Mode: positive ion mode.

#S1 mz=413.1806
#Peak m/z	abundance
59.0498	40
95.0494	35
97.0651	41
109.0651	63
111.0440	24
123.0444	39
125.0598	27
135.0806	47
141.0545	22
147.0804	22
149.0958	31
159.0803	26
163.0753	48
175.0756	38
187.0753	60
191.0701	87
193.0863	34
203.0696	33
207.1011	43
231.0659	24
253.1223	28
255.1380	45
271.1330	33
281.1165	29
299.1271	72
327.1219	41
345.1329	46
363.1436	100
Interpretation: Small ions: 159.0803 C11H11O+, 147.0804 C10H11O+, 141.0545 C7H9O3+, 135.0806 C9H11O+, 125.0598 C7H9O2+, 123.0444 C7H7O2+, 111.0440 C6H7O2+, 109.0651 C7H9O+, 97.0651 C6H9O+, 95.0494 C6H7O+. Formula: undetermined. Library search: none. Retention 1.7 min.

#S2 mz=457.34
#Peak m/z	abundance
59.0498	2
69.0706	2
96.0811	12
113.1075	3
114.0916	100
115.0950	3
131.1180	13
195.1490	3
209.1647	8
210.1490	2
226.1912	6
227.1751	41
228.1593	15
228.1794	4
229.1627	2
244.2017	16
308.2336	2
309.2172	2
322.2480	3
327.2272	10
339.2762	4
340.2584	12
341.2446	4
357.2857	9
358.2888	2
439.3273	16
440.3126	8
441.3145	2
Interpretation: Small ions: 131.1180 C6H15N2O+, 114.0916 C6H12NO+, 96.0811 C6H10N+. Formula: undetermined. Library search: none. Retention 1.7 min.

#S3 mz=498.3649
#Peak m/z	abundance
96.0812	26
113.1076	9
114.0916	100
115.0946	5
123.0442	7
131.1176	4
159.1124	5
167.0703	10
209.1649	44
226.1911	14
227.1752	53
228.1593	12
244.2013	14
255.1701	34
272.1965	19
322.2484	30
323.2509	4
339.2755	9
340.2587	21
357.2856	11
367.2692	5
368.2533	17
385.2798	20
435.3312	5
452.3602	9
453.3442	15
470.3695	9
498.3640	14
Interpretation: Small ions: 123.0442 C7H7O2+, 114.0916 C6H12NO+, 113.1076 C6H13N2+, 96.0812 C6H10N+. Formula: undetermined. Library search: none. Retention 1.7 min.

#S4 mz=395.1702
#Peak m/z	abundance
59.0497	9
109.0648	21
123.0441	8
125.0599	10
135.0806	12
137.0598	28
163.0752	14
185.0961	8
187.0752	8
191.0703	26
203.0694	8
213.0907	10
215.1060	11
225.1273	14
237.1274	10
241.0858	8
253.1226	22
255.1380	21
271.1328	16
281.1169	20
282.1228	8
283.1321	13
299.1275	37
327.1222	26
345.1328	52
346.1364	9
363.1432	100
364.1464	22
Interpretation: Small ions: 135.0806 C9H11O+, 125.0599 C7H9O2+, 123.0441 C7H7O2+, 109.0648 C7H9O+, 59.0497 C3H7O+. Formula: undetermined. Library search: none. Retention 1.7 min.

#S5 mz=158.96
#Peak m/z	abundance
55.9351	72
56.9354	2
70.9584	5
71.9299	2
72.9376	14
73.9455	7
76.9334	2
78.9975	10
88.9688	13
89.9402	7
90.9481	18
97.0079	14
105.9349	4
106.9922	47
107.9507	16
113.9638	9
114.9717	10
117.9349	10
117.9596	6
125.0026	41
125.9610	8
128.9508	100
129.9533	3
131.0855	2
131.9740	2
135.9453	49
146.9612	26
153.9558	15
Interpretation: Reads as inorganic or metal-containing ion. Estimated probability 0.80. Retention 1.7 min.

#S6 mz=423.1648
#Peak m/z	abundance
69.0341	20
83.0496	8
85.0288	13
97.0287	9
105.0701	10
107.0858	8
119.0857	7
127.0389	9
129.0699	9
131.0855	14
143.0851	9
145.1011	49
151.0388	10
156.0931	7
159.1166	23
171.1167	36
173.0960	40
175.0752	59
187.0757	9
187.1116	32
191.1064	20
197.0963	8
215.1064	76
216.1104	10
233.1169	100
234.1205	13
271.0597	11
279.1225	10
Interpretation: Small ions: 173.0960 C12H13O+, 171.1167 C13H15+, 151.0388 C8H7O3+, 145.1011 C11H13+, 131.0855 C10H11+, 129.0699 C10H9+, 127.0389 C6H7O3+, 119.0857 C9H11+, 107.0858 C8H11+, 105.0701 C8H9+, 97.0287 C5H5O2+, 85.0288 C4H5O2+, 83.0496 C5H7O+, 69.0341 C4H5O+. Formula: undetermined. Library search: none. Retention 1.7 min.

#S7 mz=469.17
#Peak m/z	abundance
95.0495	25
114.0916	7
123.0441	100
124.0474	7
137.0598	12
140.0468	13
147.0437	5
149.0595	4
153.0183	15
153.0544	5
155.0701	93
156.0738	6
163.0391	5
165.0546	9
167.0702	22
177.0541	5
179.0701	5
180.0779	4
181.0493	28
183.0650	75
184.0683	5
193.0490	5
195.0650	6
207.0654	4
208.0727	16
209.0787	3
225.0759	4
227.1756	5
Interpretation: Small ions: 155.0701 C8H11O3+, 123.0441 C7H7O2+, 114.0916 C6H12NO+, 95.0495 C6H7O+. Formula: undetermined. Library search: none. Retention 1.7 min.

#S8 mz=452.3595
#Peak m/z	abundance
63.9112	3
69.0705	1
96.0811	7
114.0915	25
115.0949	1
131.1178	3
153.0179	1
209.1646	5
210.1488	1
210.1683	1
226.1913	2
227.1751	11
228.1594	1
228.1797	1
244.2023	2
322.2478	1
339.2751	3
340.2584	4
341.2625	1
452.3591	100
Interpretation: Small ions: 131.1178 C6H15N2O+, 114.0915 C6H12NO+, 96.0811 C6H10N+. Formula: undetermined. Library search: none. Retention 1.7 min.

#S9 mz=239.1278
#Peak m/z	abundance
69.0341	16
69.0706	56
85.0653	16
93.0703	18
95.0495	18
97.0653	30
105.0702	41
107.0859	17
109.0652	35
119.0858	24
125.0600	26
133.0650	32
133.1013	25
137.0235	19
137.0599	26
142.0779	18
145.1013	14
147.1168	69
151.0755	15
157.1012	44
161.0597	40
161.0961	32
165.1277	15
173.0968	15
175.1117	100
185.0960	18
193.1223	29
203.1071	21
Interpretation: Small ions: 165.1277 C11H17O+, 161.0961 C11H13O+, 151.0755 C9H11O2+, 147.1168 C11H15+, 145.1013 C11H13+, 137.0599 C8H9O2+, 133.1013 C10H13+, 125.0600 C7H9O2+, 119.0858 C9H11+, 109.0652 C7H9O+, 107.0859 C8H11+, 105.0702 C8H9+, 97.0653 C6H9O+, 95.0495 C6H7O+, 93.0703 C7H9+, 85.0653 C5H9O+. Formula: undetermined. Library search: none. Retention 1.7 min.

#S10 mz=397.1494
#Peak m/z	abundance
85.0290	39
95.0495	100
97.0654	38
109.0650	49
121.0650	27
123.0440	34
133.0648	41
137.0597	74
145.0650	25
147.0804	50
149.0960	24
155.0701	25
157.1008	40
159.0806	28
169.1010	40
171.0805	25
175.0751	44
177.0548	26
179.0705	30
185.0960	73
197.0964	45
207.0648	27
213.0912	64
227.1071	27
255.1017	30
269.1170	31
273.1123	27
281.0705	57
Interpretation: Small ions: 169.1010 C13H13+, 155.0701 C8H11O3+, 149.0960 C10H13O+, 147.0804 C10H11O+, 123.0440 C7H7O2+, 121.0650 C8H9O+, 109.0650 C7H9O+, 97.0654 C6H9O+, 95.0495 C6H7O+, 85.0290 C4H5O2+. Formula: undetermined. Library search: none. Retention 1.7 min.

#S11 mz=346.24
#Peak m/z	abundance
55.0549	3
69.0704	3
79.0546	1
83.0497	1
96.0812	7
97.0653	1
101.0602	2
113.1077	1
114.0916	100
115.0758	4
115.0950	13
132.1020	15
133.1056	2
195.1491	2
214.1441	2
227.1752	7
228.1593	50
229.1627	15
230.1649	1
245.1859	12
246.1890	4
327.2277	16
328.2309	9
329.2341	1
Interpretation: Small ions: 132.1020 C6H14NO2+, 114.0916 C6H12NO+, 96.0812 C6H10N+. Formula: undetermined. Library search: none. Retention 1.7 min.

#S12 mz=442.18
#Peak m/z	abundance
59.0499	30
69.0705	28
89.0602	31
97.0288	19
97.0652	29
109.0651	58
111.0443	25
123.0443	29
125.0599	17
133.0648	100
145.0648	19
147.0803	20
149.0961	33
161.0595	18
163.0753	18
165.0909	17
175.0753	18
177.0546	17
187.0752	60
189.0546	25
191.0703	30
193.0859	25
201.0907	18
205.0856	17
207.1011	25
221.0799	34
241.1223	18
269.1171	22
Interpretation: Small ions: 149.0961 C10H13O+, 147.0803 C10H11O+, 145.0648 C10H9O+, 125.0599 C7H9O2+, 123.0443 C7H7O2+, 111.0443 C6H7O2+, 109.0651 C7H9O+, 97.0652 C6H9O+, 97.0288 C5H5O2+, 89.0602 C4H9O2+. Formula: undetermined. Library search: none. Retention 1.7 min.

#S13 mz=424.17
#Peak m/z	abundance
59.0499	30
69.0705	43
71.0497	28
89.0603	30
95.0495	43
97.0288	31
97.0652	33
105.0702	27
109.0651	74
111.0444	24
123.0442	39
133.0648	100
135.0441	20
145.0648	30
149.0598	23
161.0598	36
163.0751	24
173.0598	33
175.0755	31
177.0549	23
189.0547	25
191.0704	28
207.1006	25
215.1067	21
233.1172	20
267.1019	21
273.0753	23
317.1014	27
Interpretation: Small ions: 145.0648 C10H9O+, 123.0442 C7H7O2+, 111.0444 C6H7O2+, 109.0651 C7H9O+, 105.0702 C8H9+, 97.0652 C6H9O+, 97.0288 C5H5O2+, 95.0495 C6H7O+, 89.0603 C4H9O2+, 71.0497 C4H7O+. Formula: undetermined. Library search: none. Retention 1.7 min.

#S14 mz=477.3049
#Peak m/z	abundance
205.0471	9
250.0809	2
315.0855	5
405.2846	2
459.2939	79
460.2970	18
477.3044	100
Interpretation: Formula: undetermined. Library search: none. Retention 1.8 min.

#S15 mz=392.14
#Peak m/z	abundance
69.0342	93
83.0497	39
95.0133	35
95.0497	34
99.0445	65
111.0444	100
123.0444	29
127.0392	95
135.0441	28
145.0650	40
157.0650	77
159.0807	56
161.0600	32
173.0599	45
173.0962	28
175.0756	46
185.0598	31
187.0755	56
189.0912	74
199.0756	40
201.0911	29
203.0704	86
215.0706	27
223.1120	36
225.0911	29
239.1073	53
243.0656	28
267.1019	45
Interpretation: Small ions: 127.0392 C6H7O3+, 123.0444 C7H7O2+, 111.0444 C6H7O2+, 99.0445 C5H7O2+, 95.0497 C6H7O+, 95.0133 C5H3O2+, 83.0497 C5H7O+. Formula: undetermined. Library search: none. Retention 1.8 min.

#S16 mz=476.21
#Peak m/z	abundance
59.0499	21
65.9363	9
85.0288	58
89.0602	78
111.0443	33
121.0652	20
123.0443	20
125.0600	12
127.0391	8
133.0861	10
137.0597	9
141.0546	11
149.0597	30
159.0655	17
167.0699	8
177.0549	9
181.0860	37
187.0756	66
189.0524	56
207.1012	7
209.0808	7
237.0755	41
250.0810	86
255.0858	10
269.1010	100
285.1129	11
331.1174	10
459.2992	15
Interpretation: Small ions: 159.0655 C7H11O4+, 141.0546 C7H9O3+, 133.0861 C6H13O3+, 127.0391 C6H7O3+, 125.0600 C7H9O2+, 123.0443 C7H7O2+, 121.0652 C8H9O+, 111.0443 C6H7O2+, 89.0602 C4H9O2+, 85.0288 C4H5O2+. Formula: undetermined. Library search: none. Retention 1.8 min.

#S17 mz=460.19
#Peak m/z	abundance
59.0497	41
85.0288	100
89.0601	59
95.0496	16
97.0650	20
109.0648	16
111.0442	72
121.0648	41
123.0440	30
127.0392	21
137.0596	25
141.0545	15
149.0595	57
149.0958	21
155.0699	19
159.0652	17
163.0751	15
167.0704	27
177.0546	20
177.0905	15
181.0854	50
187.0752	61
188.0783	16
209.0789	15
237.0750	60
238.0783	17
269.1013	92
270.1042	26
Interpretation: Tentative composition C21H31O11+. What was isolated is the M+1 isotope of that ion. Estimated probability 0.68. Retention 1.8 min.

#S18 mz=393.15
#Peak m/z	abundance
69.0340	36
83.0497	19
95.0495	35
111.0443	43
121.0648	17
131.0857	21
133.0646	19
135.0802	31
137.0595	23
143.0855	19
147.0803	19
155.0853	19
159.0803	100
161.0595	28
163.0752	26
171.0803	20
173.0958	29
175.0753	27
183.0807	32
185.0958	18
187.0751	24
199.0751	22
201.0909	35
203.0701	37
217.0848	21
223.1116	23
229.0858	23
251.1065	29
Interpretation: Small ions: 171.0803 C12H11O+, 159.0803 C11H11O+, 147.0803 C10H11O+, 143.0855 C11H11+, 135.0802 C9H11O+, 133.0646 C9H9O+, 131.0857 C10H11+, 121.0648 C8H9O+, 111.0443 C6H7O2+, 95.0495 C6H7O+, 83.0497 C5H7O+, 69.0340 C4H5O+. Formula: undetermined. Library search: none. Retention 1.8 min.

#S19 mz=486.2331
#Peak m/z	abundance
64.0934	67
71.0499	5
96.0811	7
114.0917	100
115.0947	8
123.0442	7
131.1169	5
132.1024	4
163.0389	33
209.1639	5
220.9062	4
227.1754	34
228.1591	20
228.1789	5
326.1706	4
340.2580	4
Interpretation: Small ions: 123.0442 C7H7O2+, 114.0917 C6H12NO+, 96.0811 C6H10N+. Formula: undetermined. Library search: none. Retention 1.9 min.

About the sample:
Organism: Euphorbiaceae
MS platform: Q-Exactive Plus
Preparation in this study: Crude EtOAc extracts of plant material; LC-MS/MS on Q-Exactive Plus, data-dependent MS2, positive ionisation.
Sample: extract: ethyl acetate; method: Q-Exactive Plus, ddMS2, positive mode; material: plant crude extract; setting: New Caledonia
Project: New Caledonian Euphorbiaceae part2
